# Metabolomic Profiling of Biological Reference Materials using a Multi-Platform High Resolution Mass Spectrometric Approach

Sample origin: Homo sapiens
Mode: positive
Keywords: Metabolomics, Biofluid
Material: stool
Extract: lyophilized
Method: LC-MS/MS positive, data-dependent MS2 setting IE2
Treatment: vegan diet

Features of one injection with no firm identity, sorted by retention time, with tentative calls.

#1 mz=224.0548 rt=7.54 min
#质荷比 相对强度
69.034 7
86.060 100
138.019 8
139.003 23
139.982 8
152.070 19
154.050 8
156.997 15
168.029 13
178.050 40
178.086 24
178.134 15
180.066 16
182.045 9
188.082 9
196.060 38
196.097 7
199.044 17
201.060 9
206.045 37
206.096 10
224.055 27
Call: Main product ions: 206.045 C10H8NO4+, 196.060 C9H10NO4+, 178.050 C9H8NO3+. The ion is C10H10NO5+. Class: Carboxylic acids and derivatives. Estimated probability 1.00.

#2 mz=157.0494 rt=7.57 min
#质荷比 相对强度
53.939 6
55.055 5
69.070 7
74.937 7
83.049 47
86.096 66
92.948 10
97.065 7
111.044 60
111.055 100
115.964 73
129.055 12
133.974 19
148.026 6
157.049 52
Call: Mass differences fit CO to 129.055, CH2O2 to 111.044, C2H2O3 to 83.049. Small ions: 129.055 C6H9O3+, 111.055 C5H7N2O+, 111.044 C6H7O2+, 97.065 C6H9O+, 83.049 C5H7O+, 69.070 C5H9+.

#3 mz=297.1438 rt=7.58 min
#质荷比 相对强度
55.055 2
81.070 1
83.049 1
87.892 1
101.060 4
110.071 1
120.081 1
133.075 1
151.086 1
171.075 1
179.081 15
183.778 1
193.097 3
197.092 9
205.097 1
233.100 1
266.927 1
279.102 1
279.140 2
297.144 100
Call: Assigned ions: 197.092 C9H13N2O3+, 179.081 C9H11N2O2+. Ion formula probably C14H21N2O5+. Estimated probability 0.61.

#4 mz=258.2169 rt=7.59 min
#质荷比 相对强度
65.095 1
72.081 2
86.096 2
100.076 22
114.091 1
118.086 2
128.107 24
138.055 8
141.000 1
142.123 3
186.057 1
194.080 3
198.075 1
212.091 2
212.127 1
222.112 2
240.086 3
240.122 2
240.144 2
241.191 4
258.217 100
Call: Assigned ions: 241.191 C13H25N2O2+, 142.123 C8H16NO+, 138.055 C7H8NO2+, 128.107 C7H14NO+, 100.076 C5H10NO+, 72.081 C4H10N+. C13H28N3O2+; most likely C13H27N3O2 as [M+H]+. No structure assigned. Estimated probability 0.83.
Candidates for C13H27N3O2 [M+H]+, with the chance of each: CCCC(=O)NCCCCNCCCNC(C)=O (in silico): 0.12; CCCC(=O)NCCCNCCCCNC(C)=O (in silico): 0.07; other: 0.81

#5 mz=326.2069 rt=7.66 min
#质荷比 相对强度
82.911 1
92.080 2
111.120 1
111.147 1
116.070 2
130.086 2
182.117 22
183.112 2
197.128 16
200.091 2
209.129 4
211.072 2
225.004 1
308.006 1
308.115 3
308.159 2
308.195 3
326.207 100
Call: C16H28N3O4+; most likely C16H27N3O4 as [M+H]+. No structure assigned. Class: Polypeptides. This scan alone may not settle the call. Estimated probability 0.88.
Candidates for C16H27N3O4 [M+H]+, with the chance of each: Ile-Pro-Pro, CCC(C)C(N)C(=O)N1CCCC1C(=O)N1CCCC1C(=O)O: 0.45; Leu-Pro-Pro, CC(C)CC(N)C(=O)N1CCCC1C(=O)N1CCCC1C(=O)O: 0.10; other: 0.45

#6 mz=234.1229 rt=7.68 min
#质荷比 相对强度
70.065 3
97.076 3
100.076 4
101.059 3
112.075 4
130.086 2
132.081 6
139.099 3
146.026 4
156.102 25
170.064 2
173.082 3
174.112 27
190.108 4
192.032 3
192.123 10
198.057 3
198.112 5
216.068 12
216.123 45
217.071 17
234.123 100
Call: Small ions: 173.082 C9H9N4+, 156.102 C8H14NO2+, 132.081 C9H10N+, 112.075 C6H10NO+, 101.059 C5H9O2+, 100.076 C5H10NO+, 97.076 C5H9N2+, 70.065 C4H8N+.

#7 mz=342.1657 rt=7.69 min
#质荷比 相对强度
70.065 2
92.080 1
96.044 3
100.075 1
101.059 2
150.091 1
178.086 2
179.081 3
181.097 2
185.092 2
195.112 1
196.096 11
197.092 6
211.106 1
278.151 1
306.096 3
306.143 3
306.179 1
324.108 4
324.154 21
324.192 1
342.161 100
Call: Ranked ion formulas (unconfirmed): C15H24N3O6+, score 0.81. The first would be C15H23N3O6 as [M+H]+. Small ions: 150.091 C9H12NO+, 101.059 C5H9O2+, 100.075 C5H10NO+, 96.044 C5H6NO+, 70.065 C4H8N+.

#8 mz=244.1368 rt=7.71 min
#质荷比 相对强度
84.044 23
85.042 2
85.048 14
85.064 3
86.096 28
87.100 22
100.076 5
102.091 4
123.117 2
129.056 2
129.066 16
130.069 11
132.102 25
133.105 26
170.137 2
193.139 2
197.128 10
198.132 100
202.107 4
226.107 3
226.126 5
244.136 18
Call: The ion is C11H19N2O4+. What was isolated is the M+1 isotope of that ion.

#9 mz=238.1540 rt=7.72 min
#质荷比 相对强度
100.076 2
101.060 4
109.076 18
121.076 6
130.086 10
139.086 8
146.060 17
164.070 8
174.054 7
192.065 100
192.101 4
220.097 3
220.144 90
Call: Ion formula probably C12H20N3O2+. This ion alone may not settle the call. Estimated probability 0.72.

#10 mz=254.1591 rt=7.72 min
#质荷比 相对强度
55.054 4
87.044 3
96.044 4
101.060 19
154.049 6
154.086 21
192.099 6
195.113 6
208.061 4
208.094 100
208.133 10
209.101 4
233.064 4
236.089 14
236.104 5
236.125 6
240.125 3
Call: Ion formula probably C10H24NO6+. The call may need more than this one scan. Estimated probability 0.68.

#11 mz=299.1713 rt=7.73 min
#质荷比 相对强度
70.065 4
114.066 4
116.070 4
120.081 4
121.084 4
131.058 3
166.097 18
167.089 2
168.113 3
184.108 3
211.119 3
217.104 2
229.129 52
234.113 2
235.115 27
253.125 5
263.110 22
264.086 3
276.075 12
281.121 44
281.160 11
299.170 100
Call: Small ions: 168.113 C8H14N3O+, 166.097 C8H12N3O+, 120.081 C8H10N+, 116.070 C5H10NO2+, 114.066 C4H8N3O+, 70.065 C4H8N+.

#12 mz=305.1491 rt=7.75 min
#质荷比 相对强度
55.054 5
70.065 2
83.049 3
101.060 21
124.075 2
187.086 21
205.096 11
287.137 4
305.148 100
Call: Fragments: 187.086 C11H11N2O+, 101.060 C5H9O2+, 55.054 C4H7+. Ion formula probably C16H21N2O4+. Estimated probability 0.82.

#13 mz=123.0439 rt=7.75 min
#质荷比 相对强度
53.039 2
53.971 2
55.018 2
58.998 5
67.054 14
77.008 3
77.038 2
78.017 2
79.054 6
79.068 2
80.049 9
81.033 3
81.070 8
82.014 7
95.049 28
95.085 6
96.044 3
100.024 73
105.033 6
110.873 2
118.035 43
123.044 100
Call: Main product ions: 105.033 C7H5O+, 95.049 C6H7O+, 79.054 C6H7+, 67.054 C5H7+. C7H7O2+; most likely C7H6O2 as [M+H]+. No structure assigned.

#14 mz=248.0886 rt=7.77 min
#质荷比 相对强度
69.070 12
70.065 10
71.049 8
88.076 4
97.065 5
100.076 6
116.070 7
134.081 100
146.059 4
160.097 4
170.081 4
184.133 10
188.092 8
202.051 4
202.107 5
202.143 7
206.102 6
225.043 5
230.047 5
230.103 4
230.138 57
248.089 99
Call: C11H15NNaO4+; most likely C11H15NO4 as [M+Na]+. No structure assigned. This ion alone may not settle the call. Estimated probability 0.83.

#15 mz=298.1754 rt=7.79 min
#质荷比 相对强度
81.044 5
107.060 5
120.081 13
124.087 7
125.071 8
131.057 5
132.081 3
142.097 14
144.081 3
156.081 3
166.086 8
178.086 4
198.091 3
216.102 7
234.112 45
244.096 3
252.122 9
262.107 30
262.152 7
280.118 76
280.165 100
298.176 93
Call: Peaks explained: 280.165 C14H22N3O3+, 252.122 C13H18NO4+, 234.112 C13H16NO3+, 166.086 C9H12NO2+, 142.097 C6H12N3O+, 120.081 C8H10N+. Ion formula probably C14H24N3O4+. Estimated probability 0.51.

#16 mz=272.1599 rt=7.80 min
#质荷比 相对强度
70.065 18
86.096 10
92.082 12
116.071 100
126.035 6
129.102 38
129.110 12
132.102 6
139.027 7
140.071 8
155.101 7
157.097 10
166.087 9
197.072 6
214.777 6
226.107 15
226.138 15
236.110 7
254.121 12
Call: Assigned ions: 129.102 C6H13N2O+, 116.071 C5H10NO2+. C12H22N3O4+; most likely C12H21N3O4 as [M+H]+. No structure assigned. Class: Carboxylic acids and derivatives. Estimated probability 0.88.
Candidates for C12H21N3O4 [M+H]+, with the chance of each: Val-Gly-Pro, CC(C)C(N)C(=O)NCC(=O)N1CCCC1C(=O)O: 0.11; Gly-Val-Pro, CC(C)C(NC(=O)CN)C(=O)N1CCCC1C(=O)O: 0.10; 1-[2-(carbamoylamino)hexanoyl]pyrrolidine-2-carboxylic acid, CCCCC(NC(N)=O)C(=O)N1CCCC1C(=O)O: 0.08; CCC(C)C(NC(N)=O)C(=O)N1CCCC1C(=O)O (in silico): 0.04; other: 0.67

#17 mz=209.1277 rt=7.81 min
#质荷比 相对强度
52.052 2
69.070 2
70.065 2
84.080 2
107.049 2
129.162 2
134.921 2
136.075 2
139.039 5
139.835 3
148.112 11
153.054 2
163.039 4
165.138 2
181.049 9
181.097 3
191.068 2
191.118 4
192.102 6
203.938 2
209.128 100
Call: Ion formula probably C11H17N2O2+. Estimated probability 0.81.

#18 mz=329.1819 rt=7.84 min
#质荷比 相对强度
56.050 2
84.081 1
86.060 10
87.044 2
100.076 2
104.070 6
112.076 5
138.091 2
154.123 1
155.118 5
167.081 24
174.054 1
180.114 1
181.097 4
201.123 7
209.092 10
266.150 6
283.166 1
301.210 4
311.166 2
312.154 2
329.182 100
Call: Ion formula probably C14H25N4O5+. Estimated probability 0.70.

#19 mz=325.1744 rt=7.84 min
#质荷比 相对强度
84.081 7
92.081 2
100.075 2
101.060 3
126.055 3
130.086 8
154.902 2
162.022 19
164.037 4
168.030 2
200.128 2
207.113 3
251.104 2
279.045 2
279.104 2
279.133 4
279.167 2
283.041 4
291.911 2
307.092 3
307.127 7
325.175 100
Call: Mass differences fit C2H6O to 279.133. Small ions: 130.086 C6H12NO2+, 126.055 C6H8NO2+, 101.060 C5H9O2+, 100.075 C5H10NO+, 84.081 C5H10N+.

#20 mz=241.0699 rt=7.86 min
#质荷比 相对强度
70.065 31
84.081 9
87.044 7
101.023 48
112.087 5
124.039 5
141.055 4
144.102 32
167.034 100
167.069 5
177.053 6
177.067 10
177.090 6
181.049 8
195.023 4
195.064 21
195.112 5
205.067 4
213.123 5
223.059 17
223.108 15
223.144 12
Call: Mass differences fit H2O to 223.059, CH2O2 to 195.064. Small ions: 124.039 C6H6NO2+, 101.023 C4H5O3+, 87.044 C4H7O2+, 70.065 C4H8N+.

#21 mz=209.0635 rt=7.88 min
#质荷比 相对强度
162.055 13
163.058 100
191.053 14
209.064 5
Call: The ion is C10H10NO4+. What was isolated is the M+1 isotope of that ion.

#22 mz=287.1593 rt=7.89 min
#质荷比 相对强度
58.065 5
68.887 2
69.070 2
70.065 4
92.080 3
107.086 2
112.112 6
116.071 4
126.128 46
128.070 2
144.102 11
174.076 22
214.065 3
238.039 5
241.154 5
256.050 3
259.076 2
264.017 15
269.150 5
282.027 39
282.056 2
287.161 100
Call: Ion formula probably C13H23N2O5+. This scan alone may not settle the call. Estimated probability 0.77.
